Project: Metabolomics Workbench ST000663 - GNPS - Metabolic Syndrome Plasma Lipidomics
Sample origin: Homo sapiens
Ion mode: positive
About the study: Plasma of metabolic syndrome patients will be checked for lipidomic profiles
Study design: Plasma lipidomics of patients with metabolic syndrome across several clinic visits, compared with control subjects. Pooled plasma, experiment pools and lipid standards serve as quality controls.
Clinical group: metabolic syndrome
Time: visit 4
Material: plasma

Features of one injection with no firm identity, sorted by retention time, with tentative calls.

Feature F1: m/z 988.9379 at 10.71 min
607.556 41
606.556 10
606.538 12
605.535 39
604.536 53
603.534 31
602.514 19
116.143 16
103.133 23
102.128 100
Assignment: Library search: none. No confident formula. By mass alone: 116.143 C7H18N+, 102.128 C6H16N+.

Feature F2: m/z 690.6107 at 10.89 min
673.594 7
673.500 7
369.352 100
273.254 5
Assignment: Tentative composition C45H81NNaO2+. Another ion of the same compound would help confirm this. (p = 0.67).
Peak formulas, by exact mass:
  673.594 C45H78NaO2+

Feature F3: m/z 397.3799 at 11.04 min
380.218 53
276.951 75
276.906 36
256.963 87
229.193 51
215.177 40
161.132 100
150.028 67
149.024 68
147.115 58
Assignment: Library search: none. No confident formula. By mass alone: 161.132 C12H17+.

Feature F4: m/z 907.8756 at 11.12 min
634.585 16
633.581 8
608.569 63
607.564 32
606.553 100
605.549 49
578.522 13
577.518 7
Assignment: Tentative composition C57H115N2O5+. Another ion of the same compound would help confirm this.

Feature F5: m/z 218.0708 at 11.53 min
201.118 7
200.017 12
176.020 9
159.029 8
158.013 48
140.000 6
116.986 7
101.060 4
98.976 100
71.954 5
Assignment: Probably not a sample metabolite as such: calcium adduct ion, CaC7H16NO4+. (p = 0.62)

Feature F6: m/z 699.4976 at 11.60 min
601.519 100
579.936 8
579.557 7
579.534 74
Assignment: Tentative composition C37H73NaO8P+. This scan alone may not settle the call. (p = 0.73).
Peak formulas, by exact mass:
  579.534 C35H72NaO4+
  601.519 C37H70NaO4+

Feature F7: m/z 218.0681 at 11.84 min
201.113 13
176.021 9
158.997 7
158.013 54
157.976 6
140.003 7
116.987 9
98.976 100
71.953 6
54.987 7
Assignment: Probably not a sample metabolite as such: calcium adduct ion, CaC5H17NO4Na+. (p = 0.55)

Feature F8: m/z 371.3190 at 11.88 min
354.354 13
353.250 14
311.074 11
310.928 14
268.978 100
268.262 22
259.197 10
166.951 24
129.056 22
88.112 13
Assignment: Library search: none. No confident formula. By mass alone: 129.056 C6H9O3+, 88.112 C5H14N+.

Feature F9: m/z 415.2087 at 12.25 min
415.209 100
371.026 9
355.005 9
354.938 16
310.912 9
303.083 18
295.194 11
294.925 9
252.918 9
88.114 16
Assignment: Tentative composition C22H32NaO6+.

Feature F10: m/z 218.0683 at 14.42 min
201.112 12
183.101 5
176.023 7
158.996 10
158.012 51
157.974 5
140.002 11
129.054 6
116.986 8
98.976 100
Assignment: Probably not a sample metabolite as such: calcium adduct ion, CaC5H17NO4Na+. (p = 0.55)

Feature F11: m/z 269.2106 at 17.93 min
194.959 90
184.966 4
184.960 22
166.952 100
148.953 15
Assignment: Tentative composition C16H29O3+.
